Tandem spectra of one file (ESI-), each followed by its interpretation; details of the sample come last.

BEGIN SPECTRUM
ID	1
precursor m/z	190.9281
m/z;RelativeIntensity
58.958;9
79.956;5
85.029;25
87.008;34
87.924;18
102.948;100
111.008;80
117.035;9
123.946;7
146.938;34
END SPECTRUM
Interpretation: Likely inorganic or metal-containing ion. The spectrum may be mixed. Elutes at 0.9 min. Energy setting: 57.

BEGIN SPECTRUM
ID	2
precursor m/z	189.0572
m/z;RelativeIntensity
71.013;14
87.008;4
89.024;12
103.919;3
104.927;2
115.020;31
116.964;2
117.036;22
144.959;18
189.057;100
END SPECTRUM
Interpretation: Unassigned. Elutes at 0.9 min. Energy setting: 57.

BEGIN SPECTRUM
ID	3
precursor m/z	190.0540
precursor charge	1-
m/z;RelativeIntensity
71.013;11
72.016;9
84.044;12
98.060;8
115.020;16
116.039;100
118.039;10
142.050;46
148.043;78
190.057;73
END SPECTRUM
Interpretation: Neutral losses: C2H2O to 148.043, CH4S to 142.050. Elutes at 0.9 min. Energy setting: 57.

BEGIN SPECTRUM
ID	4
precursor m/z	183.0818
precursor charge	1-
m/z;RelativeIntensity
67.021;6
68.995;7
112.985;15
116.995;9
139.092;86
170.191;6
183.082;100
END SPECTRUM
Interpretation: Neutral losses: CO2 to 139.092. Elutes at 1.0 min. Energy setting: 57.

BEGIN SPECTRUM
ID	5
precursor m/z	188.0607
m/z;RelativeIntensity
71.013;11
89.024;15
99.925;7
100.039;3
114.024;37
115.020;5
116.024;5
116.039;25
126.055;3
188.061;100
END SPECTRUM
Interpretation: Unknown. Elutes at 1.0 min. Energy setting: 57.

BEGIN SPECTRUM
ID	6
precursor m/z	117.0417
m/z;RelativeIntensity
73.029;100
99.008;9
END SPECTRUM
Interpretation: Best ion formula, uncertain: C2H5N4O2-. This scan alone may not settle the call. The spectrum may be mixed. Elutes at 1.0 min. Energy setting: 57.
Possible structures for C2H6N4O2 [M-H]- (probability): Biurea, NC(=O)NNC(N)=O: 0.18; other: 0.82

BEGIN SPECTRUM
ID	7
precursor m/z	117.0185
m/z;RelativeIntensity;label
73.029;100;C3H5O2- (loss of CO2)
99.008;10;C4H3O3- (loss of H2O)
99.925;30;
117.019;18;C4H5O4- (precursor)
END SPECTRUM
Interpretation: Likely Succinic acid, O=C(O)CCC(=O)O (C4H6O4, [M-H]-). Elutes at 0.9 min. Energy setting: 57.
Possible structures for C4H6O4 [M-H]- (probability): Succinic acid, O=C(O)CCC(=O)O: 0.75; other: 0.25

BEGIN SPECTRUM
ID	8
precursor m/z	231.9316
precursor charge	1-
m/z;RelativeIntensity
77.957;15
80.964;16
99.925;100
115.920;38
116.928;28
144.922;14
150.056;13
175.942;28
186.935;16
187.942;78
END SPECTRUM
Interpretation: Likely inorganic or metal-containing ion. Elutes at 0.9 min. Energy setting: 57.

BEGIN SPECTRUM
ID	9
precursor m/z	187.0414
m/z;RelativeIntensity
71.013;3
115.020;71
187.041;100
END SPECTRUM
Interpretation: Candidate ion formulas, none certain: C8H11O3S- 0.22. Elutes at 1.0 min. Energy setting: 57.

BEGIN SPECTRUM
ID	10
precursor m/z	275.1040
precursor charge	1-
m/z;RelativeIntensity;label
111.019;9;C4H3N2O2-
124.027;18;
166.037;10;
231.114;12;C13H15N2O2- (loss of CO2)
275.104;100;C14H15N2O4- (precursor)
END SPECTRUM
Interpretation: Best ion formula, uncertain: C14H15N2O4-. Elutes at 0.9 min. Energy setting: 57.
Possible structures for C14H16N2O4 [M-H]- (probability): CC1(CCc2ccccc2)NC(=O)N(CC(=O)O)C1=O: 0.28; COc1ccc(CN=CC2=C(O)CNC2=O)cc1OC: 0.03; 3-amino-1-[2-(3,4-dimethoxyphenyl)ethyl]pyrrole-2,5-dione, COc1ccc(CCN2C(=O)C=C(N)C2=O)cc1OC: 0.03; other: 0.66

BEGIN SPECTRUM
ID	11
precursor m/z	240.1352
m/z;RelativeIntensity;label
58.029;9;C2H4NO-
80.963;9;
124.027;23;
140.071;10;C7H10NO2-
153.103;9;C8H13N2O- (loss of C3H5NO2)
155.082;14;C7H11N2O2- (loss of C4H7NO)
169.098;62;C8H13N2O2- (loss of C3H5NO)
181.098;52;C9H13N2O2- (loss of C2H5NO)
197.129;11;C10H17N2O2- (loss of HNCO)
240.135;100;C11H18N3O3- (precursor)
END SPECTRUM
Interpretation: Tentatively CC(C)CC1NC(=O)C(CCC(N)=O)NC1=O or a related isomer (C11H19N3O3, [M-H]-). Class: Carboxylic acids and derivatives. Elutes at 0.9 min. Energy setting: 57.
Possible structures for C11H19N3O3 [M-H]- (probability): CC(C)CC1NC(=O)C(CCC(N)=O)NC1=O: 0.53; 3-(5-butan-2-yl-3,6-dioxopiperazin-2-yl)propanamide, CCC(C)C1NC(=O)C(CCC(N)=O)NC1=O (in silico): 0.03; other: 0.44

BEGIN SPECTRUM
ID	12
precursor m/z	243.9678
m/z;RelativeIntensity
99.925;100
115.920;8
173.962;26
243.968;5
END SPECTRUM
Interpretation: Likely inorganic or metal-containing ion. Elutes at 1.0 min. Energy setting: 57.

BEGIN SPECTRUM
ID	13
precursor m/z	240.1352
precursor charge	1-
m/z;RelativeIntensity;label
65.940;8;
72.052;8;
80.963;20;
124.027;28;
155.082;12;C7H11N2O2- (loss of C4H7NO)
169.098;66;C8H13N2O2- (loss of C3H5NO)
181.098;47;C9H13N2O2- (loss of C2H5NO)
197.128;12;C10H17N2O2- (loss of HNCO)
227.926;8;
240.135;100;C11H18N3O3- (precursor)
END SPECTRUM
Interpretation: Tentatively CC(C)CC1NC(=O)C(CCC(N)=O)NC1=O or a related isomer (C11H19N3O3, [M-H]-). Class: Carboxylic acids and derivatives. Elutes at 1.0 min. Energy setting: 57.
Possible structures for C11H19N3O3 [M-H]- (probability): CC(C)CC1NC(=O)C(CCC(N)=O)NC1=O: 0.51; 3-(5-butan-2-yl-3,6-dioxopiperazin-2-yl)propanamide, CCC(C)C1NC(=O)C(CCC(N)=O)NC1=O (in silico): 0.03; other: 0.46

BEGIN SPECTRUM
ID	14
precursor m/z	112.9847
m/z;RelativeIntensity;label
68.995;100;CF3- (loss of CO2)
112.985;5;C2F3O2- (precursor)
END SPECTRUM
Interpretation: Likely Trifluoroacetic acid, O=C(O)C(F)(F)F (C2HF3O2, [M-H]-). Class: Carboxylic acids and derivatives. This scan alone may not settle the call. Elutes at 0.9 min. Energy setting: 57.
Possible structures for C2HF3O2 [M-H]- (probability): Trifluoroacetic acid, O=C(O)C(F)(F)F: 0.77; other: 0.23

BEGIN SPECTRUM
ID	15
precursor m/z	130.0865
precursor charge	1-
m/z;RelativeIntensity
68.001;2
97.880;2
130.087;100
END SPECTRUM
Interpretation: Best ion formula, uncertain: C6H12NO2-. May be an in-source fragment. Elutes at 1.0 min. Energy setting: 57.

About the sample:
Acquired on: Thermo Q Exactive HF hybrid Orbitrap
Run details: medium: Brain Heart Infusion; material: bacterial growth medium; dose: 20 µM; run type: medium control; treatment: Tolazamide; sample source: bacterial growth media
Project: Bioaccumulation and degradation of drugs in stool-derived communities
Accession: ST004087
